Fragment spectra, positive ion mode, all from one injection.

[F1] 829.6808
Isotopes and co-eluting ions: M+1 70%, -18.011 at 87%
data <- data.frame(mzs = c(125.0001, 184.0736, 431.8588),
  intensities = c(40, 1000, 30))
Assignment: Best ion formula, uncertain: C47H94N2O7P+. Confidence 0.64. Retention time: 8.7 min. Collision energy 35.
Peaks: 125.0001 C2H6O4P+; 184.0736 C5H15NO4P+

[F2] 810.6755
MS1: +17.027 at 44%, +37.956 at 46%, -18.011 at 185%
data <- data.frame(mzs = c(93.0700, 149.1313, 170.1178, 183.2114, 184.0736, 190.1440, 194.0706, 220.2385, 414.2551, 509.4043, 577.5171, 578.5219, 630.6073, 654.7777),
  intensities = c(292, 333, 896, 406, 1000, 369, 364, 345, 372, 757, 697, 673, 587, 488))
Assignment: Small ions: 170.1178 C9H16NO2+, 93.0700 C7H9+. No confident formula. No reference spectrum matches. Retention time: 8.7 min. Collision energy 35.

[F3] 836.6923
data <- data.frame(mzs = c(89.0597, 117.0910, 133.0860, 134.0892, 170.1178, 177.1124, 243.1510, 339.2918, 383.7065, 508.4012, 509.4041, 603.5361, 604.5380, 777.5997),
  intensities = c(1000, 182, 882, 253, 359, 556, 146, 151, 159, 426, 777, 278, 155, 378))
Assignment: Small ions: 170.1178 C9H16NO2+, 117.0910 C6H13O2+, 89.0597 C4H9O2+. No confident formula. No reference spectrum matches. The spectrum may be mixed. Retention time: 8.7 min. Collision energy 35.

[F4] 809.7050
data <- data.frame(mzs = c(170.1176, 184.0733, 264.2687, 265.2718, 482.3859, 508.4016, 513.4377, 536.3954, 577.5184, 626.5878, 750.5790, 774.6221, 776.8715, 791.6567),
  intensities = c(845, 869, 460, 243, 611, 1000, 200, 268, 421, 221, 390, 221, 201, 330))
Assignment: Small ions: 170.1176 C9H16NO2+. No confident formula. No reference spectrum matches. The spectrum may be mixed. Retention time: 8.7 min. Collision energy 35.

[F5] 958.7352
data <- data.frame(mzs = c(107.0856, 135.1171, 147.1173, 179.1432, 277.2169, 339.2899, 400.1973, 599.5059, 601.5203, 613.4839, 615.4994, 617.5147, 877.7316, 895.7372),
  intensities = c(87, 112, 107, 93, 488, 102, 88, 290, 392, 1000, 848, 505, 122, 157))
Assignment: Small ions: 147.1173 C11H15+, 135.1171 C10H15+, 107.0856 C8H11+. No confident formula. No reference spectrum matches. The spectrum may be mixed. Retention time: 8.7 min. Collision energy 35.

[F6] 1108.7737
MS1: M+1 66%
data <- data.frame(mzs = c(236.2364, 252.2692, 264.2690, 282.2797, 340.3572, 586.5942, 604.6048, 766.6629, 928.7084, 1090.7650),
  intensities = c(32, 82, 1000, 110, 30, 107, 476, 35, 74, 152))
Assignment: Likely formula C58H109NO18 ([M+H]+, ion C58H110NO18+). Likely class: Sphingolipids. Confidence 0.99. Retention time: 8.7 min. Collision energy 35.
Structure candidates for C58H109NO18 [M+H]+, most likely first: CCCCCCCCCCCCCC=CC(O)C(COC1OC(CO)C(OC2OC(CO)C(OC3OC(CO)C(O)C(O)C3O)C(O)C2O)C(O)C1O)NC(=O)CCCCCCCCCCCCCCCCCCCCC: 0.29; CCCCCCCCCCCCCC=CC(O)C(COC1OC(COC2OC(CO)C(OC3OC(CO)C(O)C(O)C3O)C(O)C2O)C(O)C(O)C1O)NC(=O)CCCCCCCCCCCCCCCCCCCCC: 0.10; iGb3Cer d18:1/22:0, CCCCCCCCCCCCCC=CC(O)C(COC1OC(CO)C(OC2OC(CO)C(O)C(OC3OC(CO)C(O)C(O)C3O)C2O)C(O)C1O)NC(=O)CCCCCCCCCCCCCCCCCCCCC: 0.06; other: 0.55
Peaks: 252.2692 C17H34N+; 264.2690 C18H34N+; 282.2797 C18H36NO+; 928.7084 C52H98NO12+ (C6H12O6 lost); 1090.7650 C58H108NO17+ (H2O lost)

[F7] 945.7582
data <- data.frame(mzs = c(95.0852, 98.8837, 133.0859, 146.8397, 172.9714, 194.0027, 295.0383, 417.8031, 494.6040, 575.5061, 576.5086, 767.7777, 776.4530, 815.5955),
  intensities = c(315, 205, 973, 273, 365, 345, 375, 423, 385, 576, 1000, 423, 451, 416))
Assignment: Small ions: 95.0852 C7H11+. No confident formula. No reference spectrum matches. The spectrum may be mixed. Retention time: 8.7 min. Collision energy 35.

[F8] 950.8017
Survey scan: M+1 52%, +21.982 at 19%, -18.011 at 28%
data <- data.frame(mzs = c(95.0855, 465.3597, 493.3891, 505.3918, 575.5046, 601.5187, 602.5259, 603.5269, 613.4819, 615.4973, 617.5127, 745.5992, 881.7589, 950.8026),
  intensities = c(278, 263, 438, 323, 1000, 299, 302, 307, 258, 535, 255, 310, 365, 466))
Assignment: Small ions: 95.0855 C7H11+. No confident formula. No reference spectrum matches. Retention time: 8.7 min. Collision energy 35.

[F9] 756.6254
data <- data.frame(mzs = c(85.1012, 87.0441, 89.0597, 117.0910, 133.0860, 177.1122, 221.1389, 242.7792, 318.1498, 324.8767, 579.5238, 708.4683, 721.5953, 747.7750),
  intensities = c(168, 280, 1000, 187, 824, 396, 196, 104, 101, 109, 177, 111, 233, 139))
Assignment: Small ions: 117.0910 C6H13O2+, 89.0597 C4H9O2+, 87.0441 C4H7O2+, 85.1012 C6H13+. No confident formula. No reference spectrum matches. The spectrum may be mixed. Retention time: 8.8 min. Collision energy 35.

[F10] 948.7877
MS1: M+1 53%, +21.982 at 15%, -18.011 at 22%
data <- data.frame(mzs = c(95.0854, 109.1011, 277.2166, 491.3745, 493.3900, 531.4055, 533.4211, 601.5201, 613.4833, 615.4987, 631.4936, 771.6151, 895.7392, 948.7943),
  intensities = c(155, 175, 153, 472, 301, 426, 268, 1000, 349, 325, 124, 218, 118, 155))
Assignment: Best ion formula, uncertain: C57H106NO9+. Retention time: 8.8 min. Collision energy 35.
Peaks: 95.0854 C7H11+; 109.1011 C8H13+; 277.2166 C18H29O2+; 491.3745 C30H51O5+; 493.3900 C30H53O5+; 531.4055 C33H55O5+; 533.4211 C33H57O5+; 601.5201 C39H69O4+; 615.4987 C39H67O5+; 631.4936 C39H67O6+; 895.7392 C57H99O7+ (2 H2O + NH3 lost); 948.7943 precursor

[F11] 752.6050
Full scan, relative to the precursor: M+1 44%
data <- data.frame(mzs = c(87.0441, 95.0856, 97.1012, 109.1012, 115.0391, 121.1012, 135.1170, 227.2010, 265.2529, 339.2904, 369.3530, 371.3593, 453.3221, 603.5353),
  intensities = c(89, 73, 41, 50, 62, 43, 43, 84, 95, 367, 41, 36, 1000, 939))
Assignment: Best ion formula, uncertain: C44H82NO8+. Retention time: 8.8 min. Collision energy 35.
Peaks: 87.0441 C4H7O2+; 95.0856 C7H11+; 97.1012 C7H13+; 109.1012 C8H13+; 115.0391 C5H7O3+; 121.1012 C9H13+; 135.1170 C10H15+; 227.2010 C14H27O2+; 265.2529 C18H33O+; 339.2904 C21H39O3+; 369.3530 C27H45+; 453.3221 C26H45O6+; 603.5353 C39H71O4+ (C5H11NO4 lost)

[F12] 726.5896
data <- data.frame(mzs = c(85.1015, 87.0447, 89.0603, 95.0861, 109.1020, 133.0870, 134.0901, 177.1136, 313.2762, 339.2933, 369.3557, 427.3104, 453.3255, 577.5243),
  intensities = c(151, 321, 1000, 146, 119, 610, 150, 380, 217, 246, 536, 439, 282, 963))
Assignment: Composition C42H80NO8+; not identified further. Likely class: Glycerolipids. This scan alone may not settle the call. Confidence 0.91. The spectrum may be mixed. Retention time: 8.8 min. Collision energy 35.
Peaks: 85.1015 C6H13+; 87.0447 C4H7O2+; 95.0861 C7H11+; 109.1020 C8H13+; 313.2762 C22H35N+•; 339.2933 C24H37N+•; 577.5243 C40H67NO+•

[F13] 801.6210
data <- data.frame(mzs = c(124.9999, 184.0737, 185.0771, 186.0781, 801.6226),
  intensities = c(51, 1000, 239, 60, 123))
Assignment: Tentatively CCCCCC=CCC=CCCCCCCCC(=O)OC(COC(=O)CCCCCCCCCCCCCCCCCCC)COP(=O)(O)OCCN(C)C or a related isomer (C45H86NO8P, [M+H]+). Likely class: Glycerophospholipids. What was isolated is the M+1 isotope of that ion. Confidence 0.52. Retention time: 8.8 min. Collision energy 35.

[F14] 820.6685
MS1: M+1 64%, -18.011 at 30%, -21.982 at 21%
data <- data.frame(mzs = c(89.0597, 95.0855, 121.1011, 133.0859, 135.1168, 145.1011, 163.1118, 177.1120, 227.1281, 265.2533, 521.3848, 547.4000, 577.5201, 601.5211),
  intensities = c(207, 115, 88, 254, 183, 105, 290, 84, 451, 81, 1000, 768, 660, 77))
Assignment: Best ion formula, uncertain: C49H90NO8+. Retention time: 8.8 min. Collision energy 35.
Peaks: 95.0855 C7H11+; 121.1011 C9H13+; 135.1168 C10H15+; 145.1011 C11H13+; 163.1118 C11H15O+; 227.1281 C12H19O4+; 265.2533 C18H33O+; 521.3848 C31H53O6+; 547.4000 C33H55O6+; 577.5201 C37H69O4+; 601.5211 C39H69O4+

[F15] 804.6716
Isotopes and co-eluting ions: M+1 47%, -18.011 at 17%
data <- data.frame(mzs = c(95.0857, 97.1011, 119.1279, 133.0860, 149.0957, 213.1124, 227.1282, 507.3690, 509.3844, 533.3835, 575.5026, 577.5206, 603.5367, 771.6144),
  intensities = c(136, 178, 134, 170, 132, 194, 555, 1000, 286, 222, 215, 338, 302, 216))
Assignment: Small ions: 97.1011 C7H13+, 95.0857 C7H11+. No confident formula. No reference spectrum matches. Retention time: 8.8 min. Collision energy 35.

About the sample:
Organism or sample type: Homo sapiens
Acquired on: Obitrap ID-X Tribrid
Time: 2-10 days (fresh, pre-placement)
Method: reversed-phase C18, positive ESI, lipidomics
Material: tibial bone
Decomposition stage: Fresh
Clinical group: deceased body donor
Data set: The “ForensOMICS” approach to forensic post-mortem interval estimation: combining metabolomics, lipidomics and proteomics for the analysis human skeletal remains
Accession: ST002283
